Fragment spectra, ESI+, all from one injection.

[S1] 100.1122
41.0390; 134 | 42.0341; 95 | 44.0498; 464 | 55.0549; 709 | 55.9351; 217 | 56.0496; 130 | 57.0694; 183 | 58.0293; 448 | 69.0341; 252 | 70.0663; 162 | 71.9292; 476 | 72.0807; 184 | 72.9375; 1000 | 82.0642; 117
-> Likely formula C6H13N ([M+H]+, ion C6H14N+). Some main peaks are unassigned, so the spectrum may be mixed. Elutes at 254 s.

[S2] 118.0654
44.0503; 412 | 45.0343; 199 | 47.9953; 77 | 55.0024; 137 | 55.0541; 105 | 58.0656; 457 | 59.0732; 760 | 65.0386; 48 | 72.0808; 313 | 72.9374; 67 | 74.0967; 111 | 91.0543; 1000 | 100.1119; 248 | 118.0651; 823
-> Ion formula C8H8N+; adduct and structure open. Possibly formed in the source. Elutes at 261 s.

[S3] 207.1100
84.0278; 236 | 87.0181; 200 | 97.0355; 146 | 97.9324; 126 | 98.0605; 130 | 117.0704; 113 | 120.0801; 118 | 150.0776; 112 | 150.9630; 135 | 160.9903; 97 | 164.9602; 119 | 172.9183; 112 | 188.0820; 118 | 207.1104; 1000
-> Low-mass fragments fit 98.0605 C5H8NO+. No formula scored well. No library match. Elutes at 264 s.

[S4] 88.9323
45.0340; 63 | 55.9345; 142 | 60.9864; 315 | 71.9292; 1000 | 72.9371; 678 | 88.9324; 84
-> Likely inorganic or metal-containing ion. Elutes at 267 s.

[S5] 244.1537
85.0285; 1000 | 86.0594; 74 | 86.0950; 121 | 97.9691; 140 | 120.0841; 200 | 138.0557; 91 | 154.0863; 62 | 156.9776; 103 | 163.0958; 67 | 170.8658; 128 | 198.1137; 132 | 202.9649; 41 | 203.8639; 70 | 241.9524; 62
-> Best ion formula, uncertain: C12H22NO4+. Elutes at 267 s.
Fragment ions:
m/z 85.0285 C4H5O2+
m/z 86.0594 C4H8NO+
m/z 154.0863 C8H12NO2+ loss of C4H10O2
m/z 163.0958 C7H15O4+ loss of C5H7N

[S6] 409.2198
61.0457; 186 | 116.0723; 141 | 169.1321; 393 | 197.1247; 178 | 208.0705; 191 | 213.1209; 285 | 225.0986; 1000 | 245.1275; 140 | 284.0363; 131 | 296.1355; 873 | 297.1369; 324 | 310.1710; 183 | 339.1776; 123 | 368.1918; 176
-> Best ion formula, uncertain: C18H29N6O5+. Elutes at 269 s.
Fragment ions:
m/z 197.1247 C5H17N4O4+
m/z 208.0705 C9H10N3O3+
m/z 213.1209 C8H15N5O2+•
m/z 225.0986 C9H13N4O3+
m/z 245.1275 C14H17N2O2+
m/z 296.1355 C12H18N5O4+
m/z 339.1776 C14H23N6O4+ loss of C4H6O
m/z 368.1918 C16H26N5O5+ loss of C2H3N

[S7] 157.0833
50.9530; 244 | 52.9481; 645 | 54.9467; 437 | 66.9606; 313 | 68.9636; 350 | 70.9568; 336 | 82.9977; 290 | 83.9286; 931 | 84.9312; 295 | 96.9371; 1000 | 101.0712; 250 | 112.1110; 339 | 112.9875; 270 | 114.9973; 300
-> Likely inorganic or metal-containing ion. A better scan would help confirm this. Elutes at 275 s.

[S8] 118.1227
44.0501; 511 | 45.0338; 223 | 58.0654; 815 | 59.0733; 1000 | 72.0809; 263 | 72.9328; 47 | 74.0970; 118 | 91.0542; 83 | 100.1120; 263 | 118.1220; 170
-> Tentatively N,N-Diethylethanolamine, CCN(CC)CCO or a related isomer (C6H15NO, [M+H]+). Class: Organonitrogen compounds. Elutes at 294 s.
Fragment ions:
m/z 44.0501 C2H6N+ loss of C4H10O
m/z 45.0338 C2H5O+ loss of C4H11N
m/z 58.0654 C3H8N+ loss of C3H8O
m/z 72.0809 C4H10N+ loss of C2H6O
m/z 74.0970 C4H12N+ loss of C2H4O
m/z 100.1120 C6H14N+ loss of H2O
m/z 118.1220 precursor
Chance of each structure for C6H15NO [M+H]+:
N,N-Diethylethanolamine, CCN(CC)CCO 40%
none of these 60%

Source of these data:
Organism or sample type: Homo sapiens
Acquired on: 6545 Q-TOF LC/MS
Study: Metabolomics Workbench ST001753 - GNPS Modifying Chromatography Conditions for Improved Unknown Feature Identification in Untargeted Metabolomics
Tags: GNPS
